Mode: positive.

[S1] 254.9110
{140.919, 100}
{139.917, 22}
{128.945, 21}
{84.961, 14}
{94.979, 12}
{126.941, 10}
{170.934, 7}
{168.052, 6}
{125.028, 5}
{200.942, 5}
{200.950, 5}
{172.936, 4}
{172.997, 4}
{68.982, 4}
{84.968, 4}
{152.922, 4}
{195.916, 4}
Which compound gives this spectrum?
Reads as inorganic or metal-containing ion. Observed at 0.3 min.

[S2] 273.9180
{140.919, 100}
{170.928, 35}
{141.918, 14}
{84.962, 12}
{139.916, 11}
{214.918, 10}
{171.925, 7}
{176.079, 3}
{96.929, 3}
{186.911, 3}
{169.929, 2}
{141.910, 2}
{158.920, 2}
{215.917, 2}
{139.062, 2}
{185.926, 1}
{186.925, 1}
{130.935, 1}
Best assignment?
Reads as inorganic or metal-containing ion. Observed at 0.4 min.

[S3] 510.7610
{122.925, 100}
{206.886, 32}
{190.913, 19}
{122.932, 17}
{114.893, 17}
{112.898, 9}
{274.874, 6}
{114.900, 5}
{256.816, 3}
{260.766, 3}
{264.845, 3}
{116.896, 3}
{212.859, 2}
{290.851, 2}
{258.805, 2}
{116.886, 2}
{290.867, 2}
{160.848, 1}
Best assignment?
Reads as inorganic or metal-containing ion. Observed at 0.4 min.

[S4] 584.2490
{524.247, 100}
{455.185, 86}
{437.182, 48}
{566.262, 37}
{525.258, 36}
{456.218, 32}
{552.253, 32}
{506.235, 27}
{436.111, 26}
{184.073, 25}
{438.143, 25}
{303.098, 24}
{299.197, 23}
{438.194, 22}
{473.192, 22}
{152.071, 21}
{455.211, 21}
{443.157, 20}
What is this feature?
Tentative composition C30H35N5NaO6+. Observed at 3.8 min.
Peak formulas, by exact mass: 152.071 C8H10NO2+; 455.211 C27H27N4O3+

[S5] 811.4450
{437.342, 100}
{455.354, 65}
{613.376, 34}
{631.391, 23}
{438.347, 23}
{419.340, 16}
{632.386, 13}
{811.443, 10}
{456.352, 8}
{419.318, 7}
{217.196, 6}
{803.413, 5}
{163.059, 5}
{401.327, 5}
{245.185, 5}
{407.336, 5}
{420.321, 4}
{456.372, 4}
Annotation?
Tentative composition C42H67O15+. Observed at 5.9 min.
Peak formulas, by exact mass: 163.059 C6H11O5+; 217.196 C16H25+; 401.327 C23H45O5+; 407.336 C22H47O6+; 419.318 C26H43O4+; 419.340 C23H47O6+; 437.342 C30H45O2+; 455.354 C30H47O3+; 631.391 C29H59O14+; 811.443 C42H67O15+ (precursor)

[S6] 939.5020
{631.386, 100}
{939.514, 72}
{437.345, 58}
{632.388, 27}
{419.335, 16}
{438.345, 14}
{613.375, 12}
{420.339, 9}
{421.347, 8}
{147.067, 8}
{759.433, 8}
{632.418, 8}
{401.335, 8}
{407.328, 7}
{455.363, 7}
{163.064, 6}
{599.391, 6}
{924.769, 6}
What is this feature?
Tentative composition C48H75O18+. Observed at 6.1 min.
Peak formulas, by exact mass: 147.067 C6H11O4+; 407.328 C29H43O+; 419.335 C23H47O6+; 421.347 C30H45O+; 599.391 C36H55O7+; 759.433 C42H63O12+

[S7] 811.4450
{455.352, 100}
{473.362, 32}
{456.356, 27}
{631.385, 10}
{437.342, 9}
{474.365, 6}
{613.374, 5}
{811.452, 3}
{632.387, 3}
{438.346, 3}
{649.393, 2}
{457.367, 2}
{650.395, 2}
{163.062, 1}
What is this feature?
Tentatively CC1(C)CCC2(C(=O)O)CCC3(C)C(=CCC4C5(C)CCC(OC6OC(C(=O)O)C(O)C(O)C6OC6OC(CO)C(O)C(O)C6O)C(C)(CO)C5CCC43C)C2C1 or a related isomer (C42H66O15, [M+H]+). Observed at 6.1 min.
Peak formulas, by exact mass: 437.342 C30H45O2+; 455.352 C30H47O3+; 473.362 C30H49O4+; 631.385 C36H55O9+; 811.452 C42H67O15+ (precursor)

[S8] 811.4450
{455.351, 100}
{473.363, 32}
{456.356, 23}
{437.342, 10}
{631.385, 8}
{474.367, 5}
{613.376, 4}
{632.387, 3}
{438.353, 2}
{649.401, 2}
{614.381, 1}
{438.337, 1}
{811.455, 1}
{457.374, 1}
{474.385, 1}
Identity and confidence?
Tentatively CC1(C)CCC2(C(=O)O)CCC3(C)C(=CCC4C5(C)CCC(OC6OC(C(=O)O)C(O)C(O)C6OC6OC(CO)C(O)C(O)C6O)C(C)(CO)C5CCC43C)C2C1 or a related isomer (C42H66O15, [M+H]+). Observed at 6.2 min.
Peak formulas, by exact mass: 437.342 C30H45O2+; 455.351 C30H47O3+; 473.363 C30H49O4+; 631.385 C36H55O9+; 811.455 C42H67O15+ (precursor)

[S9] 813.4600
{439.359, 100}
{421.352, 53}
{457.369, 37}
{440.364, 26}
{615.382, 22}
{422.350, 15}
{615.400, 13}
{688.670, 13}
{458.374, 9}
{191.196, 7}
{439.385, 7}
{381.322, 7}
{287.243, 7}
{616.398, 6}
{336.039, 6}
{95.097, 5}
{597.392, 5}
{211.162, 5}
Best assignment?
Tentative composition C42H69O15+. Observed at 6.3 min.
Candidates for C42H68O15 [M+H]+, with the chance of each: Kudzusaponin SA1, CC1(C)CC2C3=CCC4C5(C)CCC(OC6OC(C(=O)O)C(O)C(O)C6OC6OC(CO)C(O)C(O)C6O)C(C)(CO)C5CCC4(C)C3(C)CCC2(C)C(O)C1O 20%; CC1(CO)CCC2(CO)C(O)CC3(C)C(=CCC4C5(C)CCC(OC6OC(C(=O)O)C(O)C(OC7OC(CO)C(O)C(O)C7O)C6O)C(C)(C)C5CCC43C)C2C1 5%; other 75%
Peak formulas, by exact mass: 421.352 C23H49O6+; 439.359 C30H47O2+; 457.369 C30H49O3+

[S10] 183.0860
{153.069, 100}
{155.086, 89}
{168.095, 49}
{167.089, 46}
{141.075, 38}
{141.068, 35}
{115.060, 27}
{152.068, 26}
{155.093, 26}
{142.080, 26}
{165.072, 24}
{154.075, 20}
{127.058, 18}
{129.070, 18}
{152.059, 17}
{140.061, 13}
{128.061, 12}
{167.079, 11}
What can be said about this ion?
Tentative composition C6H15O6+. Some main peaks are unassigned, so the spectrum may be mixed. Observed at 6.5 min.

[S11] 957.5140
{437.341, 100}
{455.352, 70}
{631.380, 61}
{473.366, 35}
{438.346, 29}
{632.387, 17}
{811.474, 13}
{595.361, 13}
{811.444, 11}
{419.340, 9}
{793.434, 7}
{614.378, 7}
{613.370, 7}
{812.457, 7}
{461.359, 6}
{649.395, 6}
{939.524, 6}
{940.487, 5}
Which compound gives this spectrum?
Tentative composition C48H77O19+. Observed at 6.6 min.
Peak formulas, by exact mass: 419.340 C23H47O6+; 437.341 C30H45O2+; 455.352 C30H47O3+; 461.359 C29H49O4+; 473.366 C30H49O4+; 595.361 C36H51O7+; 613.370 C36H53O8+; 631.380 C36H55O9+; 793.434 C42H65O14+; 811.444 C42H67O15+; 811.474 C39H71O17+

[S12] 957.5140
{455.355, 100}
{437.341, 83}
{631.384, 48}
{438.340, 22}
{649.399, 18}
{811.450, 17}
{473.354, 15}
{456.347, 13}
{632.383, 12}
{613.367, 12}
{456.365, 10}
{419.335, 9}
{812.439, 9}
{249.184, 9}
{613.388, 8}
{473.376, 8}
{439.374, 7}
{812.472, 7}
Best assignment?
Tentative composition C48H77O19+. This scan alone may not settle the call. Observed at 6.6 min.
Peak formulas, by exact mass: 249.184 C16H25O2+; 437.341 C30H45O2+; 439.374 C27H51O4+; 455.355 C30H47O3+; 473.376 C34H49O+; 811.450 C42H67O15+

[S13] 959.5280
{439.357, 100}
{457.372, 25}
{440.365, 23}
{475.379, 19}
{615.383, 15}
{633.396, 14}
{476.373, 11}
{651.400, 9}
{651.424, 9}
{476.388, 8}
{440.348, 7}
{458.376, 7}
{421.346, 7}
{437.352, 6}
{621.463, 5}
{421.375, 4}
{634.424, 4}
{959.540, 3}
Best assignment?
Tentative composition C48H79O19+. Observed at 6.7 min.
Candidates for C48H78O19 [M+H]+, with the chance of each: soyasaponin A3, CC1OC(OC2C(OC3C(OC4CCC5(C)C(CCC6(C)C5CC=C5C7CC(C)(C)C(O)C(O)C7(C)CCC56C)C4(C)CO)OC(C(=O)O)C(O)C3O)OC(CO)C(O)C2O)C(O)C(O)C1O 20%; CC1OC(OC2C(OC3C(OC4CCC5(C)C(CCC6(C)C5CC=C5C7CC(C)(CO)CC(O)C7(C)CCC56C)C4(C)CO)OC(C(=O)O)C(O)C3O)OC(CO)C(O)C2O)C(O)C(O)C1O 16%; CC1OC(OC2C(OC3C(OC4CCC5(C)C(CCC6(C)C5CC=C5C7CC(C)(C)CC(O)C7(CO)C(O)CC56C)C4(C)C)OC(C(=O)O)C(O)C3O)OC(CO)C(O)C2O)C(O)C(O)C1O 4%; other 60%
Peak formulas, by exact mass: 421.346 C30H45O+; 439.357 C30H47O2+; 457.372 C30H49O3+; 475.379 C30H51O4+; 621.463 C33H65O10+; 633.396 C36H57O9+; 651.400 C32H59O13+

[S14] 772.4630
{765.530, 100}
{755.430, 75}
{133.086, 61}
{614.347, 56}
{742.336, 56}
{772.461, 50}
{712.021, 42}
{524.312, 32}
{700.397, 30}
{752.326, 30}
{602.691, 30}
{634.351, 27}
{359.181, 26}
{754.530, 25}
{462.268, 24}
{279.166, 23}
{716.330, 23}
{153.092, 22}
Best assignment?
Tentative composition C36H70NO16+. This scan alone may not settle the call. Observed at 6.8 min.

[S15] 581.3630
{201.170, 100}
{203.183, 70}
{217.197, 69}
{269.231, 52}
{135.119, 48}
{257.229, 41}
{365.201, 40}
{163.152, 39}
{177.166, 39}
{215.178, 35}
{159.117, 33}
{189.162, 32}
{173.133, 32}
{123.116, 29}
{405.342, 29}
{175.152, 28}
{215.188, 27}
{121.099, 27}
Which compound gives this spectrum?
Tentative composition C31H53N2O6S+. Observed at 6.9 min.
Peak formulas, by exact mass: 123.116 C9H15+; 159.117 C12H15+; 173.133 C13H17+; 175.152 C10H23S+; 189.162 C9H21N2O2+; 203.183 C12H27S+; 217.197 C13H29S+; 257.229 C16H33S+; 269.231 C17H33S+; 365.201 C17H33O6S+

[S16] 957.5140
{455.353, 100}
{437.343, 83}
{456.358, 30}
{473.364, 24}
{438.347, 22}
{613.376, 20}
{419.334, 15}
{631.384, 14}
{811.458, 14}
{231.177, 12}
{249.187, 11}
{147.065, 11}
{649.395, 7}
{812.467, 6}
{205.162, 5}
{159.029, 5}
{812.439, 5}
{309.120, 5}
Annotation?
Ion C48H77O19+, likely [M+H]+ of C48H76O19; structure open. Observed at 6.9 min.
Peak formulas, by exact mass: 147.065 C6H11O4+; 159.029 C6H7O5+; 231.177 C16H23O+; 249.187 C16H25O2+; 309.120 C12H21O9+; 437.343 C30H45O2+; 455.353 C30H47O3+; 473.364 C30H49O4+; 811.458 C46H67O12+

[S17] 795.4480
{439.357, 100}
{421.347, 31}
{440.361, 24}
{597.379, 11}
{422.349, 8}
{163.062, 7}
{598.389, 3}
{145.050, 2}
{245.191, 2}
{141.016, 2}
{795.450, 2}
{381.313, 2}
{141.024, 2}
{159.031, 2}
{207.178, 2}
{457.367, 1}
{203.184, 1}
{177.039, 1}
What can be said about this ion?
Likely CC1(C)CC(=O)C2(C)CCC3(C)C(=CCC4C5(C)CCC(OC6OC(C(=O)O)C(O)C(O)C6OC6OC(CO)C(O)C(O)C6O)C(C)(CO)C5CCC43C)C2C1 or a close isomer (C42H66O14, [M+H]+). Observed at 7.8 min.
Peak formulas, by exact mass: 163.062 C6H11O5+; 421.347 C30H45O+; 439.357 C30H47O2+; 795.450 C42H67O14+ (precursor)

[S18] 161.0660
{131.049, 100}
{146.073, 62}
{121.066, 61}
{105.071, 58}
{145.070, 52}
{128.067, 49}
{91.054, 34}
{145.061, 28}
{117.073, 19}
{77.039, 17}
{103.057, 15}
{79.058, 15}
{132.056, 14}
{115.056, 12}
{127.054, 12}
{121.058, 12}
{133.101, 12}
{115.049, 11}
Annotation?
Tentative composition C4H9N4O3+. This ion alone may not settle the call. Some main peaks are unassigned, so the spectrum may be mixed. Observed at 8.8 min.

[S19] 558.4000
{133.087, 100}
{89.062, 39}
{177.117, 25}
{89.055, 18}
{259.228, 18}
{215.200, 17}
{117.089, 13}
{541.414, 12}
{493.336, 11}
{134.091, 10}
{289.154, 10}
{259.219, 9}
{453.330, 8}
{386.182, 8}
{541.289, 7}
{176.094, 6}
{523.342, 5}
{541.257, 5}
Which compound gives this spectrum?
Tentative composition C30H56NO8+. Observed at 9.1 min.
Peak formulas, by exact mass: 215.200 C13H27O2+; 259.228 C15H31O3+

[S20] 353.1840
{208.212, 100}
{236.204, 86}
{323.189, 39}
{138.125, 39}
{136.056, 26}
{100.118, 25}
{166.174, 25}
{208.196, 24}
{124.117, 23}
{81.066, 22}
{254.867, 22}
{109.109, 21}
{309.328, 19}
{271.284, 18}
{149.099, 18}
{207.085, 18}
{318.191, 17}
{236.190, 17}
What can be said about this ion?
Tentative composition C21H25N2O3+. This scan alone may not settle the call. Observed at 9.2 min.

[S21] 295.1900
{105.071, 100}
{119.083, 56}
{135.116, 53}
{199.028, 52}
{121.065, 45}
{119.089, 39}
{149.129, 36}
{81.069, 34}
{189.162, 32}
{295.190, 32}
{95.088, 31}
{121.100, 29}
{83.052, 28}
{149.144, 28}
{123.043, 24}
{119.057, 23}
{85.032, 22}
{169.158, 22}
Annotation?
Tentative composition C17H27O4+. Observed at 9.5 min.

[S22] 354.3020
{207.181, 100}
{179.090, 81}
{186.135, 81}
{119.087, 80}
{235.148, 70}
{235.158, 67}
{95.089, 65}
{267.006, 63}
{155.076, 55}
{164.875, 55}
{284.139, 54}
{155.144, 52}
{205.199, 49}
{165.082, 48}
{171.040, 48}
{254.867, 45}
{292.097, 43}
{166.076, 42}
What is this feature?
Tentative composition C21H40NO3+. This scan alone may not settle the call. Observed at 9.6 min.

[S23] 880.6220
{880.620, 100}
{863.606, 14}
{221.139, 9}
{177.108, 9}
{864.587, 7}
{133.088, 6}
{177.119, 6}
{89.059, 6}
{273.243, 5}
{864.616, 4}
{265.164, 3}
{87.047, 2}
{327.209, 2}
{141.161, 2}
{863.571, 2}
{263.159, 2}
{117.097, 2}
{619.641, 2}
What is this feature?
Composition C42H90NO17+; not identified further. This scan alone may not settle the call. Observed at 9.7 min.

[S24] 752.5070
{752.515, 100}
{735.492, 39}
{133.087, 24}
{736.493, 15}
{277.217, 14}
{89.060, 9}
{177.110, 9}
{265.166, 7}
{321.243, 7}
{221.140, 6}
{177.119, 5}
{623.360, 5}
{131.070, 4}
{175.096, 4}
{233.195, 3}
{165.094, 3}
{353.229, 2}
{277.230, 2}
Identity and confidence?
Tentatively CC(C)(C)CC(C)(C)c1ccc(OCCOCCOCCOCCOCCOCCOCCOCCOCCOCCOCCOCCO)cc1 or a related isomer (C38H70O13, [M+NH4]+). Observed at 9.8 min.
Candidates for C38H70O13 [M+NH4]+, with the chance of each: CC(C)(C)CC(C)(C)c1ccc(OCCOCCOCCOCCOCCOCCOCCOCCOCCOCCOCCOCCO)cc1 27%; CCCCCCCCc1ccc(OCCOCCOCCOCCOCCOCCOCCOCCOCCOCCOCCOCCO)cc1 8%; other 65%
Peak formulas, by exact mass: 89.060 C4H9O2+; 131.070 C6H11O3+; 133.087 C6H13O3+; 175.096 C8H15O4+; 221.140 C10H21O5+; 265.166 C12H25O6+; 277.217 C18H29O2+; 321.243 C20H33O3+; 353.229 C27H29+; 623.360 C30H55O13+; 735.492 C38H71O13+; 752.515 C38H74NO13+ (precursor)

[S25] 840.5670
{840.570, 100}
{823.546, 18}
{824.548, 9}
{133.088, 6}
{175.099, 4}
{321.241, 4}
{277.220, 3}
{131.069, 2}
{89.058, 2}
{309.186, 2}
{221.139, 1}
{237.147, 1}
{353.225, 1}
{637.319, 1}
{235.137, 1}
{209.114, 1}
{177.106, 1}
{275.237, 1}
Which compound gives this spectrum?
Tentative composition C42H82NO15+. This scan alone may not settle the call. Observed at 9.8 min.
Peak formulas, by exact mass: 89.058 C4H9O2+; 131.069 C6H11O3+; 221.139 C10H21O5+; 237.147 C14H21O3+; 275.237 C19H31O+; 309.186 C21H25O2+; 321.241 C20H33O3+; 353.225 C27H29+; 823.546 C42H79O15+; 840.570 C42H82NO15+ (precursor)

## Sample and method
Source given for the study: cover crops
Study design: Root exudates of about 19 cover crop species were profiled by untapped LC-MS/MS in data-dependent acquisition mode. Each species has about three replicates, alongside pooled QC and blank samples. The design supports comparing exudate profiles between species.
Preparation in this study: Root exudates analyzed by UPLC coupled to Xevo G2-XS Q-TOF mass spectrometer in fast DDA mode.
Material: root exudate
Data set: CoverCrop RootExudates LCMS/MS DDA
